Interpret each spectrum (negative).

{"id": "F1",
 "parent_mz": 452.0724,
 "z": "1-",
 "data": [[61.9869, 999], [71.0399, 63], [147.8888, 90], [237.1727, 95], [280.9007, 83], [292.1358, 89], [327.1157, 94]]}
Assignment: Reads as inorganic or metal-containing ion. This scan alone may not settle the call. Estimated probability 0.78. It comes off at 2.0 min.

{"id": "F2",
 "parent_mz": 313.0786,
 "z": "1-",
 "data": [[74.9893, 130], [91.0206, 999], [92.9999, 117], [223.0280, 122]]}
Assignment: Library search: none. Tentative formulas, best first: C14H18ClN2O2S- (score 0.28, explains 87%). It comes off at 2.1 min.

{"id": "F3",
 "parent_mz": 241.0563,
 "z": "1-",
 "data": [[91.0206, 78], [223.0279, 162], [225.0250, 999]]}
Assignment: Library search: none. Tentative formulas, best first: C12H9N4S- (score 0.42, explains 62%). It comes off at 2.2 min.

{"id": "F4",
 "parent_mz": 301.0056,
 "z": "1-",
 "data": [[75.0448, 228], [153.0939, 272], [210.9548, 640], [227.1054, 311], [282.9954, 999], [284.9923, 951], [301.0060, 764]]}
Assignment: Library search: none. No formula scored well. Precursor loses H2O to 282.9954. Low-mass fragments fit 75.0448 C3H7O2-. It comes off at 2.2 min.

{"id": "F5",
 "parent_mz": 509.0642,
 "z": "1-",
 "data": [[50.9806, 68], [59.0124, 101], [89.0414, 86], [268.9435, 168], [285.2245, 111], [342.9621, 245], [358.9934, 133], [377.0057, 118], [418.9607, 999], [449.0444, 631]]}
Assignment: Reads as inorganic or metal-containing ion. Estimated probability 0.80. The spectrum may be mixed. It comes off at 2.4 min.

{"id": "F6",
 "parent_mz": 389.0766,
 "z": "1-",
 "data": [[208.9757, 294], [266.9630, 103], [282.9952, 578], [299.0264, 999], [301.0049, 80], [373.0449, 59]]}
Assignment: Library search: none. Tentative formulas, best first: C13H17N4O8S- (score 0.09, explains 83%). It comes off at 2.4 min.

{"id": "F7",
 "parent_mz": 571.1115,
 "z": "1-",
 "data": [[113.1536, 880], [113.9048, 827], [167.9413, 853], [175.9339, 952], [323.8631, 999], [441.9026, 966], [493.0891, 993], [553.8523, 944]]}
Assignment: Reads as inorganic or metal-containing ion. Estimated probability 0.65. It comes off at 2.4 min.

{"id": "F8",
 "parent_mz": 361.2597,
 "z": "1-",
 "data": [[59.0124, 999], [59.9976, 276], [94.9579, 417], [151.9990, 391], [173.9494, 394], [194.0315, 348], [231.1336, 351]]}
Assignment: Tentative composition C19H37O6-. This scan alone may not settle the call. Some main peaks are unassigned, so the spectrum may be mixed. It comes off at 2.6 min.

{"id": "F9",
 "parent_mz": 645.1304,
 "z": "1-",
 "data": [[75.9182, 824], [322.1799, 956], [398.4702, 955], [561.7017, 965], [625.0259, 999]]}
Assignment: Tentative composition C26H29O19-. This scan alone may not settle the call. Some main peaks are unassigned, so the spectrum may be mixed. It comes off at 2.6 min.

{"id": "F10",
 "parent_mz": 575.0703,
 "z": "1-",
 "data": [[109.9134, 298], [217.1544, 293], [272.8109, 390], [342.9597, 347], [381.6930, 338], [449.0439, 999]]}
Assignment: Reads as inorganic or metal-containing ion. Estimated probability 0.65. It comes off at 2.6 min.

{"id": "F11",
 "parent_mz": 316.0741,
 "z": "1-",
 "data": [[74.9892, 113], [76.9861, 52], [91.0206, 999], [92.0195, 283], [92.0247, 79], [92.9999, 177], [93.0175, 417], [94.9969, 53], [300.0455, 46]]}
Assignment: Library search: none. Tentative formulas, best first: C16H12F2N3S- (score 0.86, explains 58%). Top candidate: [M-H]- of C16H13F2N3S. Under C16H12F2N3S-: main product ions: 94.9969 C5H3S-, 93.0175 C3H6FS-, 76.9861 C2H2FS-. It comes off at 2.9 min.

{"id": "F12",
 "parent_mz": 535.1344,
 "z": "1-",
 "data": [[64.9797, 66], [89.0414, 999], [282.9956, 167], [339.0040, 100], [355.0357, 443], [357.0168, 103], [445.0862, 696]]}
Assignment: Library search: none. Tentative formulas, best first: C28H22ClF2N4O3- (score 0.23, explains 100%). It comes off at 2.9 min.

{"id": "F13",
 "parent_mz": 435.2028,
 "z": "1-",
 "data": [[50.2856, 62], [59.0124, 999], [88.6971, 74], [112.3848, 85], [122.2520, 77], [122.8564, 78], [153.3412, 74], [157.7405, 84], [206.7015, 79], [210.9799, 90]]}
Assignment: Tentative composition C23H31O8-. This scan alone may not settle the call. It comes off at 3.5 min.

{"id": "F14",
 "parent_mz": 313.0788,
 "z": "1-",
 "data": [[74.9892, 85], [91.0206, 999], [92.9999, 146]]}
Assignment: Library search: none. Tentative formulas, best first: C14H18ClN2O2S- (score 0.61, explains 90%). Top candidate: [M-H]- of C14H19ClN2O2S. It comes off at 4.8 min.

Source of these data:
Sample origin: Homo sapiens
MS platform: Thermo Scientific Q Exactive Orbitrap
Material: cerebrospinal fluid
Method: lipidomics negative mode
Time: run-in end (before transplantation)
Clinical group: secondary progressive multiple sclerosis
Treatment: intracerebroventricular transplantation of allogeneic neural stem cells
Sample: time group: REND
Project: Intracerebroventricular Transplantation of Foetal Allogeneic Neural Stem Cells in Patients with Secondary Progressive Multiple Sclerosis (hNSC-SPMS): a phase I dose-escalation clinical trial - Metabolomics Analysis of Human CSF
